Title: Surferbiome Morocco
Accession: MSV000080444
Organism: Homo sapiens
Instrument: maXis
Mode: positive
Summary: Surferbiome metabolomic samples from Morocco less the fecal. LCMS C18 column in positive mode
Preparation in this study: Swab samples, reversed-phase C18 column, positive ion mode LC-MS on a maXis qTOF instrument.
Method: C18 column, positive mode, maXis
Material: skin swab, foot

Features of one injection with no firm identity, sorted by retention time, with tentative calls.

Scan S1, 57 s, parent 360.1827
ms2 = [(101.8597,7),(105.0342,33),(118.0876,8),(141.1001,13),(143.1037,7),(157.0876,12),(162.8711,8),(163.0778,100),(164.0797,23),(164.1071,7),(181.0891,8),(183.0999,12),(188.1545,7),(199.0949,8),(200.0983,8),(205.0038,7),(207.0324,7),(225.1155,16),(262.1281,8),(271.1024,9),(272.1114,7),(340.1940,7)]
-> Best ion formula, uncertain: C20H26NO5+. Confidence 0.57.
Fragment ions: 105.0342 C7H5O+; 118.0876 C5H12NO2+; 157.0876 C8H13O3+; 163.0778 C10H11O2+ loss of C10H15NO3; 164.1071 C10H14NO+ loss of C10H12O4; 181.0891 C10H13O3+ loss of C10H13NO2; 207.0324 C10H7O5+ loss of C10H19N; 225.1155 C12H17O4+ loss of C8H9NO; 272.1114 C19H14NO+ loss of CH12O4

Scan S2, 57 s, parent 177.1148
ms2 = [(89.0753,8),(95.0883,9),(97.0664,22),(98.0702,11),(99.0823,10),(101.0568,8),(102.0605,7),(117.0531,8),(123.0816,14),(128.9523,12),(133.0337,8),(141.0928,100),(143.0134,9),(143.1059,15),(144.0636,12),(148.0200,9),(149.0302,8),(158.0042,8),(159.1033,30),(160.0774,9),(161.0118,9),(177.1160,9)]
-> Best ion formula, uncertain: C8H17O4+. Confidence 0.54.
Fragment ions: 97.0664 C6H9O+ loss of C2H8O3; 99.0823 C6H11O+ loss of C2H6O3; 123.0816 C8H11O+ loss of 3 H2O; 141.0928 C8H13O2+ loss of 2 H2O; 159.1033 C8H15O3+ loss of H2O

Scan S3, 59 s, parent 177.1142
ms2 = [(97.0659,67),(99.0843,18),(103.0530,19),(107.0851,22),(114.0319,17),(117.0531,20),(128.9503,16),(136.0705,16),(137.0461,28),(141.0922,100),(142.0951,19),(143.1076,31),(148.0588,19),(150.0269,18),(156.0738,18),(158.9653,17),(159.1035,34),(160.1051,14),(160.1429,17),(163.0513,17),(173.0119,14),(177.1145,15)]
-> Best ion formula, uncertain: C8H17O4+.

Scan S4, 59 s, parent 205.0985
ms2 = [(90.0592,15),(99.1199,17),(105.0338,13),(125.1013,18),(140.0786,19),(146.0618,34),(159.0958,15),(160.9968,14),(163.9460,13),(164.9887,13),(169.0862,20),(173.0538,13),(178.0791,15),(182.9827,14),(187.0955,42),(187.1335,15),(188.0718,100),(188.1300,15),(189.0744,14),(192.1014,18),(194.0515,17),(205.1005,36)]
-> Ion formula C11H13N2O2+; adduct and structure open. Some main peaks are unassigned, so the spectrum may be mixed.

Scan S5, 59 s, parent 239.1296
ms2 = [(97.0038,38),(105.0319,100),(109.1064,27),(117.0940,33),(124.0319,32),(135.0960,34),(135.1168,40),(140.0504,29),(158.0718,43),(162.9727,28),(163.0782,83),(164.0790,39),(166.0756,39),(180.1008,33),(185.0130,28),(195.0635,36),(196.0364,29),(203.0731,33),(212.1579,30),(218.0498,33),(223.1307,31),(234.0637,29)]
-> Best ion formula, uncertain: C13H19O4+. This scan alone may not settle the call. Some main peaks are unassigned, so the spectrum may be mixed.

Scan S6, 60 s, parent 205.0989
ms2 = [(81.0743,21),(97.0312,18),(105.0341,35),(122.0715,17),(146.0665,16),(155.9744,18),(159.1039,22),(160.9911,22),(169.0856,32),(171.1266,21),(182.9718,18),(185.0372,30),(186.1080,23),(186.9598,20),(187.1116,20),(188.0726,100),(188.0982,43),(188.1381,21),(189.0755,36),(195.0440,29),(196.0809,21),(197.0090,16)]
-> Best ion formula, uncertain: C11H13N2O2+. Some main peaks are unassigned, so the spectrum may be mixed.

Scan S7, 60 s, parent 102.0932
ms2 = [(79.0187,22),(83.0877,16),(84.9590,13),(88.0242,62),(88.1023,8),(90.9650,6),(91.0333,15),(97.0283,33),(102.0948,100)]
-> Formula: undetermined. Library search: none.

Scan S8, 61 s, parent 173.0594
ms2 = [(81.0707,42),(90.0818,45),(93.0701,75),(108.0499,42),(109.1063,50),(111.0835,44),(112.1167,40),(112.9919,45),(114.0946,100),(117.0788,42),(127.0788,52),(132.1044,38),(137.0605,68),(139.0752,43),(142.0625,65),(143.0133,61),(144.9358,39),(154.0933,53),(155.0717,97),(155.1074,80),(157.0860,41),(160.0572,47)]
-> Formula: undetermined. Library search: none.

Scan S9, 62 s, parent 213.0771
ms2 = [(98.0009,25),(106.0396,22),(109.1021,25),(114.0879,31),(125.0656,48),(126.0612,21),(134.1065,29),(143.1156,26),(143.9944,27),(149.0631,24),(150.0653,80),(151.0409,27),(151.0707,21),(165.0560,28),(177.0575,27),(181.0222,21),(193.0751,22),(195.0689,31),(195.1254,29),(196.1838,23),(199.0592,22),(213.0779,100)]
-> Best ion formula, uncertain: C10H13O5+. Some main peaks are unassigned, so the spectrum may be mixed.

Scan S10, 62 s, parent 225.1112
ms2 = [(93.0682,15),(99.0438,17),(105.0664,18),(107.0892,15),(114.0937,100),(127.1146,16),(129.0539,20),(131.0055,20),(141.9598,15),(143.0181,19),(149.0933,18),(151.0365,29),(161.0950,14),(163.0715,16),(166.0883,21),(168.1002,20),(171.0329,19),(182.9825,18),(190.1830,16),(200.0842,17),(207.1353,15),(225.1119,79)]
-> Mass differences fit CH2O2 + H2O to 161.0950, C5H8O4 to 93.0682. By mass alone: 114.0937 C6H12NO+. Formula: undetermined. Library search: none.

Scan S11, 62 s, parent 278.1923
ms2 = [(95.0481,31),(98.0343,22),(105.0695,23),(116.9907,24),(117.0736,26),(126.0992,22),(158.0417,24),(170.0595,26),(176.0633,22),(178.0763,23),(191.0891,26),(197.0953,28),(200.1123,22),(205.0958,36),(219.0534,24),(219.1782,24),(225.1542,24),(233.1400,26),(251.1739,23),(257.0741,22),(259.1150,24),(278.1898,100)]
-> Best ion formula, uncertain: C20H24N+. This scan alone may not settle the call. Some main peaks are unassigned, so the spectrum may be mixed.

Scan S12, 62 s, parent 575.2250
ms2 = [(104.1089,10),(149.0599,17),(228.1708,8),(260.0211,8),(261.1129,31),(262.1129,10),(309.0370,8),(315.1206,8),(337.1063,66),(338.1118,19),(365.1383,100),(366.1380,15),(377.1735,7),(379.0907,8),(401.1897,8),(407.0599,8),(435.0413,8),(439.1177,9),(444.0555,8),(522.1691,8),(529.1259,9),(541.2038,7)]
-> Best ion formula, uncertain: C31H36NaO9+. This scan alone may not settle the call. Confidence 0.63.
Fragment ions: 337.1063 C18H18NaO5+; 377.1735 C22H26NaO4+ loss of C9H10O5

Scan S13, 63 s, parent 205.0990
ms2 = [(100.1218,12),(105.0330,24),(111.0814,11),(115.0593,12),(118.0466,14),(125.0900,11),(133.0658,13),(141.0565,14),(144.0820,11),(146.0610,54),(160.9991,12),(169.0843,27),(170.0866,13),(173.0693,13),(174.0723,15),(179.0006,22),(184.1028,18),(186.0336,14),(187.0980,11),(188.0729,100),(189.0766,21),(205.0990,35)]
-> Likely formula C11H12N2O2 ([M+H]+, ion C11H13N2O2+).

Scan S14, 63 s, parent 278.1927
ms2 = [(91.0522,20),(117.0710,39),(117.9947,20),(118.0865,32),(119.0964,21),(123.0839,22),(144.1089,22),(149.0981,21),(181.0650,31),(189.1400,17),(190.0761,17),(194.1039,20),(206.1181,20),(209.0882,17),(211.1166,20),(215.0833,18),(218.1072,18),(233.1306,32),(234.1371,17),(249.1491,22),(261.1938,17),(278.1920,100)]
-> Best ion formula, uncertain: C20H24N+. This scan alone may not settle the call. Some main peaks are unassigned, so the spectrum may be mixed.

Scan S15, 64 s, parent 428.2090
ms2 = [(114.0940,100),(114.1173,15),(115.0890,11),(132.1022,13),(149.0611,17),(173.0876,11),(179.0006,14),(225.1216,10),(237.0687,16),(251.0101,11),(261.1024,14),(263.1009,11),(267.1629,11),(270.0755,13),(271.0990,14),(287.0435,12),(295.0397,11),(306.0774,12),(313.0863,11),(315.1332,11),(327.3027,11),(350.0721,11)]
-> By mass alone: 115.0890 C5H11N2O+, 114.0940 C6H12NO+. Formula: undetermined. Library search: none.

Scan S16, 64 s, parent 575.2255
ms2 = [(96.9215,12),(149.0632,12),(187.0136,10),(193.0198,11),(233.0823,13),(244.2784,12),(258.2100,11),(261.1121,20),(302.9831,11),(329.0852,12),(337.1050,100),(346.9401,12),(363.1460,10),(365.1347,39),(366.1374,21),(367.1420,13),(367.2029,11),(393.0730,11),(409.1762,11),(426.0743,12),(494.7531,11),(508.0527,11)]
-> Best ion formula, uncertain: C31H36NaO9+. This scan alone may not settle the call.

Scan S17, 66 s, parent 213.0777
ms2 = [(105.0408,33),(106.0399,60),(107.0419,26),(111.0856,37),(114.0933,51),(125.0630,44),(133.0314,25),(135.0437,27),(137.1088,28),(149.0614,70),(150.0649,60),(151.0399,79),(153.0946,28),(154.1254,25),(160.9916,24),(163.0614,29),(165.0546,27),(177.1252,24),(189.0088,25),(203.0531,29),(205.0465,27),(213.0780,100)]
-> Best ion formula, uncertain: C10H13O5+. Some main peaks are unassigned, so the spectrum may be mixed.

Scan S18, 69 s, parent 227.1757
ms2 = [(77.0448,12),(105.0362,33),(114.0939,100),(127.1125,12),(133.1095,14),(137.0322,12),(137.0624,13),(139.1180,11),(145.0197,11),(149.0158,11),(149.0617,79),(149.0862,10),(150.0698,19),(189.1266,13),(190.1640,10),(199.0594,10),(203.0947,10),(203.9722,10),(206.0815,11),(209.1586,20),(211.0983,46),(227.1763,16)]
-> Ion formula C12H23N2O2+; adduct and structure open. This scan alone may not settle the call. Some main peaks are unassigned, so the spectrum may be mixed.

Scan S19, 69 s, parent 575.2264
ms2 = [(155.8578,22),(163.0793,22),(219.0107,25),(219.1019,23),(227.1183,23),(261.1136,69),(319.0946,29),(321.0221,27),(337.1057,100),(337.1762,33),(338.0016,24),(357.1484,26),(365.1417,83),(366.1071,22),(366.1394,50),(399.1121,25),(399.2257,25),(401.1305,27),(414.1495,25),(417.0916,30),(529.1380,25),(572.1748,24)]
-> Best ion formula, uncertain: C31H36NaO9+. This scan alone may not settle the call. Confidence 0.65.
Fragment ions: 319.0946 C18H16NaO4+; 321.0221 C12H10NaO9+; 337.1057 C18H18NaO5+; 401.1305 C21H21O8+ loss of C10H15NaO

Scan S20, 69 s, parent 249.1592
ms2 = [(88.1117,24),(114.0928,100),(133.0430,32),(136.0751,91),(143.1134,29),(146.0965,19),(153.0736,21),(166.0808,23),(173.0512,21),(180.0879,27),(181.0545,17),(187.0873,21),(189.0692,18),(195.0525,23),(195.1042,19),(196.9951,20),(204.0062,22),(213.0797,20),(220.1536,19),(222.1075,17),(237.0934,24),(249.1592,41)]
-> Best ion formula, uncertain: C12H22N2NaO2+. This ion alone may not settle the call. Confidence 0.88.
Fragment ions: 88.1117 C5H14N+ loss of C7H8NNaO2; 114.0928 C6H12NO+ loss of C6H10NNaO; 136.0751 C6H11NNaO+ loss of C6H11NO; 249.1592 precursor

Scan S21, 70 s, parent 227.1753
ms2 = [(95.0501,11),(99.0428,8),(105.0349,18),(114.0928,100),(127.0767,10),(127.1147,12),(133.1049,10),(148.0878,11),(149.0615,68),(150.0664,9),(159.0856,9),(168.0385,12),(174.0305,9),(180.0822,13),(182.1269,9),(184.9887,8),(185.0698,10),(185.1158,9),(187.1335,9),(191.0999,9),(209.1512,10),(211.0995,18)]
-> Best ion formula, uncertain: C12H23N2O2+. This scan alone may not settle the call. Confidence 0.88.
Fragment ions: 95.0501 C6H7O+ loss of C6H16N2O; 105.0349 C7H5O+ loss of C5H18N2O; 114.0928 C6H12NO+ loss of C6H11NO; 127.0767 C7H11O2+ loss of C5H12N2

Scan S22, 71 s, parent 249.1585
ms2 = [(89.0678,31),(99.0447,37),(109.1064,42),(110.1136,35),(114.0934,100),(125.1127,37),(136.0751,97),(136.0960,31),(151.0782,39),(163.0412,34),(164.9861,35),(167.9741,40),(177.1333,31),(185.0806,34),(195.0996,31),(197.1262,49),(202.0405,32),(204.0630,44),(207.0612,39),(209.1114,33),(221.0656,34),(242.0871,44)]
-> Best ion formula, uncertain: C12H22N2NaO2+. This ion alone may not settle the call. Some main peaks are unassigned, so the spectrum may be mixed.
